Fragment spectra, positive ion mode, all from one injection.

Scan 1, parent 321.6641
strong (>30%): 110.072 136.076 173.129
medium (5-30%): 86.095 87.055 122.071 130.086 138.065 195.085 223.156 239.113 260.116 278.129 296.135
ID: By mass alone: 87.055 C3H7N2O+. No confident formula. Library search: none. RT = 0.5 min

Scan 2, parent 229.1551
strong (>30%): 166.122 [C10H16NO+ (CH5NO2 lost)] 184.134 [C10H18NO2+ (CH3NO lost)]
medium (5-30%): 70.066 [C4H8N+] 84.958 86.097 [C5H12N+] 116.070 [C5H10NO2+] 138.128 [C9H16N+ (C2H5NO3 lost)] 148.113 [C10H14N+ (CH7NO3 lost)] 185.139
ID: C11H21N2O3+; most likely C11H20N2O3 as [M+H]+. No structure assigned. Likely class: Carboxylic acids and derivatives. Estimated probability 0.86. RT = 0.8 min

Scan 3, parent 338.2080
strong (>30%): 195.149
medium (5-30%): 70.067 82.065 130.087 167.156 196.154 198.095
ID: Formula candidates: C17H28N3O4+ 0.61. Top candidate: [M+H]+ of C17H27N3O4. Assuming C17H28N3O4+: peaks explained: 195.149 C11H19N2O+, 167.156 C10H19N2+, 130.087 C6H12NO2+, 82.065 C5H8N+, 70.067 C4H8N+. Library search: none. RT = 2.4 min

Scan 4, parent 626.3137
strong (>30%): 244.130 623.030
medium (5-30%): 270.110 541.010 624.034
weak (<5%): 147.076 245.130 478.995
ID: Tentative composition C27H44N7O10+. Some main peaks are unassigned, so the spectrum may be mixed. RT = 2.6 min

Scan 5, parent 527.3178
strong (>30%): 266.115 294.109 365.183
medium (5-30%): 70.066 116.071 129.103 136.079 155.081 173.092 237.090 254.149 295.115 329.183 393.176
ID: By mass alone: 116.071 C5H10NO2+, 70.066 C4H8N+. No confident formula. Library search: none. RT = 2.7 min

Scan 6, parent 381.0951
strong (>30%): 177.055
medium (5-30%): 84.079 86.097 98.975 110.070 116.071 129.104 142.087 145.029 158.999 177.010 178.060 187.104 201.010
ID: By mass alone: 129.104 C6H13N2O+, 116.071 C5H10NO2+, 86.097 C5H12N+. No confident formula. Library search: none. RT = 2.8 min

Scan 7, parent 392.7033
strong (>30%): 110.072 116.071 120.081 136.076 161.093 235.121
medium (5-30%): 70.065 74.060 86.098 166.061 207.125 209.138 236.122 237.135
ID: By mass alone: 116.071 C5H10NO2+, 86.098 C5H12N+, 74.060 C3H8NO+, 70.065 C4H8N+. No confident formula. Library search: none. RT = 3.0 min

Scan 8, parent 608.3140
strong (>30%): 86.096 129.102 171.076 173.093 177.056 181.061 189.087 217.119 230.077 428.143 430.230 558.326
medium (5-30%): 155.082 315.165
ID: By mass alone: 86.096 C5H12N+. No confident formula. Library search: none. RT = 3.0 min

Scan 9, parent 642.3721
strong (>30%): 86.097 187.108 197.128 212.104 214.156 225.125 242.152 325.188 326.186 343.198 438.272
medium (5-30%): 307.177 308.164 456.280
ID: By mass alone: 86.097 C5H12N+. No confident formula. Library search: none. RT = 3.3 min

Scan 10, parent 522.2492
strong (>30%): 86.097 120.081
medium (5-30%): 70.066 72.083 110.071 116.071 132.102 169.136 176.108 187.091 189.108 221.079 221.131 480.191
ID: By mass alone: 120.081 C8H10N+, 116.071 C5H10NO2+, 86.097 C5H12N+, 70.066 C4H8N+. No confident formula. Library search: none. RT = 3.3 min

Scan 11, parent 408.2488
strong (>30%): 86.097 [C5H12N+] 120.081 [C8H10N+] 136.076 [C8H10NO+]
medium (5-30%): 110.072 [C5H8N3+] 119.049 [C8H7O+] 121.086 132.101 [C6H14NO2+] 137.077 167.082 [C8H11N2O2+] 191.116 231.115 [C13H15N2O2+] 249.127 [C18H17O+] 249.161 [C14H21N2O2+] 250.163
ID: Tentatively Neurotensin 11-13, CCC(C)C(NC(=O)C(N)Cc1ccc(O)cc1)C(=O)NC(CC(C)C)C(=O)O or a related isomer (C21H33N3O5, [M+H]+). Estimated probability 0.52. RT = 3.4 min.
Chance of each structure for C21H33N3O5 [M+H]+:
  0.17 Tyr-Leu-Leu, CC(C)CC(NC(=O)C(CC(C)C)NC(=O)C(N)Cc1ccc(O)cc1)C(=O)O
  0.05 Neurotensin 11-13, CCC(C)C(NC(=O)C(N)Cc1ccc(O)cc1)C(=O)NC(CC(C)C)C(=O)O
  0.04 Tyr-Leu-Ile, CCC(C)C(NC(=O)C(CC(C)C)NC(=O)C(N)Cc1ccc(O)cc1)C(=O)O
  0.74 other

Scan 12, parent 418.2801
strong (>30%): 144.102 [C7H14NO2+] 193.160 [C13H21O+] 221.154 [C14H21O2+] 418.281 [precursor]
medium (5-30%): 85.029 [C4H5O2+] 99.079 155.109 175.150 [C13H19+] 180.102 [C10H14NO2+] 194.162 195.139 [C12H19O2+] 239.167 400.270 [C21H38NO6+ (H2O lost)] 416.265
ID: C21H40NO7+; most likely C21H39NO7 as [M+H]+. No structure assigned. Estimated probability 0.77. RT = 3.5 min

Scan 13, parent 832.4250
strong (>30%): 324.157 538.288
medium (5-30%): 136.078 143.084 155.082 [C7H11N2O2+] 173.092 189.088 215.138 295.141 441.235 539.294 540.294 618.295 832.426 [precursor]
ID: C43H58N7O10+; most likely C43H57N7O10 as [M+H]+. No structure assigned. Estimated probability 0.90. RT = 3.6 min.
Chance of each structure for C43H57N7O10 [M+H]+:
  0.18 CC(C)C(NC(=O)C1CCCN1C(=O)C(CCC(=O)O)NC(=O)C1CCCN1C(=O)C1CCCN1C(=O)C(Cc1ccccc1)NC(=O)C(N)Cc1ccccc1)C(=O)O (in silico)
  0.82 other

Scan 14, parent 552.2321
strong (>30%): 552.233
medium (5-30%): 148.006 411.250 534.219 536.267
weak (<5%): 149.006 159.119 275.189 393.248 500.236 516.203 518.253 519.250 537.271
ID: Precursor loses H2O to 534.219. No confident formula. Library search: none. RT = 4.1 min

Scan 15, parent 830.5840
strong (>30%): 389.274 407.284 429.265 [C26H37O5+]
medium (5-30%): 335.239 [C24H31O+] 353.251 [C24H33O2+] 354.252 [C16H36NO7+] 371.264 373.275 [C24H37O3+] 390.273 408.288 427.244 [C33H31+] 430.276 [C29H36NO2+]
weak (<5%): 423.273 447.270 [C33H35O+]
ID: Tentative composition C48H80NO10+. Another ion of the same compound would help confirm this. Estimated probability 0.54. RT = 4.9 min

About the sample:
Organism or sample type: Acinonyx jubatus
Instrument: maXis
Material: feces
Treatment: pre-transition diet
Health: unhealthy (liver necrosis syndrome or other condition)
Title: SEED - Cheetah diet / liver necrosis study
